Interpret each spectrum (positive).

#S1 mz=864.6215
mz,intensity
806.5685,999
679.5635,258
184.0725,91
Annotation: Tentative composition C46H88NO11S+. What was isolated is the M+2 isotope of that ion. Observed at 6.3 min.

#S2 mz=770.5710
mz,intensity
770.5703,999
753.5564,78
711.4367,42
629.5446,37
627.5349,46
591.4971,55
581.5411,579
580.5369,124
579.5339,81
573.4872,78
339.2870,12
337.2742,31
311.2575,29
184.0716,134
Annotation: Tentative composition C43H81NO8P+. This scan alone may not settle the call. Confidence 0.80. Observed at 6.3 min.
Annotated peaks: 184.0716 C5H15NO4P+; 311.2575 C19H35O3+; 337.2742 C21H37O3+; 573.4872 C37H65O4+ loss of C6H16NO4P; 579.5339 C37H71O4+ loss of C6H10NO4P; 591.4971 C37H67O5+ loss of C6H14NO3P; 627.5349 C41H71O4+ loss of C2H10NO4P; 629.5446 C41H73O4+ loss of C2H8NO4P; 770.5703 C43H81NO8P+ precursor

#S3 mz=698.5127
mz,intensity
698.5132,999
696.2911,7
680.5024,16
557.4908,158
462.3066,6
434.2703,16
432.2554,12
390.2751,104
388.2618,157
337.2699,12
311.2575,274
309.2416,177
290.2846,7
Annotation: Tentatively the lipid PE O-34:4 (C39H72NO7P, [M+H]+). Confidence 0.51. Observed at 6.3 min.
Annotated peaks: 309.2416 C19H33O3+; 311.2575 C19H35O3+; 337.2699 C21H37O3+; 388.2618 C20H39NO4P+; 390.2751 C20H41NO4P+; 557.4908 C37H65O3+ loss of C2H8NO4P; 680.5024 C39H71NO6P+ loss of H2O; 698.5132 C39H73NO7P+ precursor

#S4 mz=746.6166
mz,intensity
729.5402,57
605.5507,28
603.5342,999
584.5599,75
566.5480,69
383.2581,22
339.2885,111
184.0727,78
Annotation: Tentative formulas, best first: C42H84NO9+, score 0.59; C41H85N3O6P+, score 0.18. If right, neutral C42H83NO9, [M+H]+. If C42H84NO9+: main product ions: 603.5342 C39H71O4+, 584.5599 C36H74NO4+, 566.5480 C36H72NO3+, 339.2885 C21H39O3+. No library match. Observed at 6.3 min.

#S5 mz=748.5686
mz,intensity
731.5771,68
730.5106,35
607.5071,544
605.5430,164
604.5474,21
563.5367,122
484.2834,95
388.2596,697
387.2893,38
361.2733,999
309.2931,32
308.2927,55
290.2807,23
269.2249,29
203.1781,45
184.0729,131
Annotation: Tentative formulas, best first: C42H79NNaO8+, score 0.15. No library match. Observed at 6.4 min.

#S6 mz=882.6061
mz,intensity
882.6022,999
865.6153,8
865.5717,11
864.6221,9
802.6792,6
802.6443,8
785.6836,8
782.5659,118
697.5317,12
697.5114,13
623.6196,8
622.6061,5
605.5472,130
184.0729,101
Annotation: Composition C45H89NO13P+; not identified further. Class: Glycerophospholipids. This scan alone may not settle the call. Confidence 0.96. Observed at 6.4 min.
Annotated peaks: 184.0729 C5H15NO4P+; 605.5472 C39H73O4+; 697.5317 C37H78O9P+ loss of C8H11NO4; 782.5659 C44H81NO8P+ loss of CH8O5; 865.5717 C45H86O13P+ loss of NH3; 882.6022 C45H89NO13P+ precursor

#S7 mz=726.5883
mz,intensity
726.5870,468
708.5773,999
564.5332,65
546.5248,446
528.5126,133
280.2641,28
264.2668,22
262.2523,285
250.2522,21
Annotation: Tentatively the lipid HexCer 36:2;O2 (C42H79NO8, [M+H]+). Confidence 0.63. Observed at 6.4 min.
Annotated peaks: 262.2523 C18H32N+; 528.5126 C36H66NO+ loss of C6H14O7; 546.5248 C36H68NO2+ loss of C6H12O6; 564.5332 C36H70NO3+ loss of C6H10O5; 708.5773 C42H78NO7+ loss of H2O; 726.5870 C42H80NO8+ precursor

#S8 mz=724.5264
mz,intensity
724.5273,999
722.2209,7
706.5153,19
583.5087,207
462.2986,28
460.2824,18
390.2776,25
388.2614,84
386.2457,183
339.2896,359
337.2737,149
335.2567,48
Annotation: Tentatively the lipid PE O-36:5 (C41H74NO7P, [M+H]+). Confidence 0.64. Observed at 6.5 min.
Annotated peaks: 335.2567 C21H35O3+; 337.2737 C21H37O3+; 339.2896 C21H39O3+; 460.2824 C23H43NO6P+; 462.2986 C23H45NO6P+; 583.5087 C39H67O3+ loss of C2H8NO4P; 706.5153 C41H73NO6P+ loss of H2O; 724.5273 C41H75NO7P+ precursor

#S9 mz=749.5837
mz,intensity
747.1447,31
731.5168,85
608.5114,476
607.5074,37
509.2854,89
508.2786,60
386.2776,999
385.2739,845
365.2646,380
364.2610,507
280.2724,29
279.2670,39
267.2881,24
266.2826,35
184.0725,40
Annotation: Tentative formulas, best first: C40H82N2O8P+, score 0.08. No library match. Observed at 6.6 min.

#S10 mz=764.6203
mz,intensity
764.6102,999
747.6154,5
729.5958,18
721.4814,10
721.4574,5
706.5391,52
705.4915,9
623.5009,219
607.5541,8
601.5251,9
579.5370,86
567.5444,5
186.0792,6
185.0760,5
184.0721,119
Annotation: Tentatively the lipid PC O-34:0;O (C42H86NO8P, [M+H]+). Confidence 0.62. Observed at 6.7 min.
Annotated peaks: 184.0721 C5H15NO4P+; 579.5370 C40H69NO+•; 623.5009 C34H72O7P+ loss of C8H15NO; 706.5391 C38H77NO8P+ loss of C4H10; 764.6102 C42H87NO8P+ precursor

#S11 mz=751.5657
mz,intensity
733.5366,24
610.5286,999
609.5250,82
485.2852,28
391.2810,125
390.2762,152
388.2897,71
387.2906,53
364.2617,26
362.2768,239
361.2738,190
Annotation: Tentative composition C44H80O7P+. This ion alone may not settle the call. Confidence 0.70. Observed at 6.7 min.
Annotated peaks: 361.2738 C23H37O3+; 387.2906 C25H39O3+; 390.2762 C24H38O4+•; 391.2810 C24H39O4+; 609.5250 C41H69O3+ loss of C3H11O4P; 610.5286 C41H70O3+•

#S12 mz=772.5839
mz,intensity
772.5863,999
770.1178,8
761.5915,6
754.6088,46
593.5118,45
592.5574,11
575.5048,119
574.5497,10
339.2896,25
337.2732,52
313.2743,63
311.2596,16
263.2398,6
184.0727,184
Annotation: Tentative composition C43H83NO8P+. This scan alone may not settle the call. Confidence 0.73. Observed at 6.7 min.
Annotated peaks: 184.0727 C5H15NO4P+; 313.2743 C19H37O3+; 337.2732 C21H37O3+; 339.2896 C21H39O3+; 574.5497 C38H72NO2+ loss of C5H11O6P; 593.5118 C37H69O5+ loss of C6H14NO3P; 772.5863 C43H83NO8P+ precursor

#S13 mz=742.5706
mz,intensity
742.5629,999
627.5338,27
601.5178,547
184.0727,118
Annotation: Tentative formulas, best first: C42H81NO7P+, score 0.13. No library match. Observed at 6.8 min.

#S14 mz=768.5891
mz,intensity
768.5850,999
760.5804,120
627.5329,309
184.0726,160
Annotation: C44H83NO7P+; most likely C44H82NO7P as [M+H]+. No structure assigned. Confidence 0.75. Observed at 6.8 min.
Annotated peaks: 184.0726 C5H15NO4P+; 627.5329 C41H71O4+ loss of C3H12NO3P; 768.5850 C44H83NO7P+ precursor

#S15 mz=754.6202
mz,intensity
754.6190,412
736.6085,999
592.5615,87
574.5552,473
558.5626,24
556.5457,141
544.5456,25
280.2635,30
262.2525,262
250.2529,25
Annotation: Tentatively the lipid HexCer 38:2;O2 (C44H83NO8, [M+H]+). Confidence 0.65. Observed at 7.0 min.
Annotated peaks: 262.2525 C18H32N+; 556.5457 C38H70NO+ loss of C6H14O7; 574.5552 C38H72NO2+ loss of C6H12O6; 592.5615 C38H74NO3+ loss of C6H10O5; 736.6085 C44H82NO7+ loss of H2O; 754.6190 C44H84NO8+ precursor

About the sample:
Species: Mus musculus
Material: sciatic nerve
Time: 24 weeks of age
Treatment: control diet
Strain: C57BL/6
Project: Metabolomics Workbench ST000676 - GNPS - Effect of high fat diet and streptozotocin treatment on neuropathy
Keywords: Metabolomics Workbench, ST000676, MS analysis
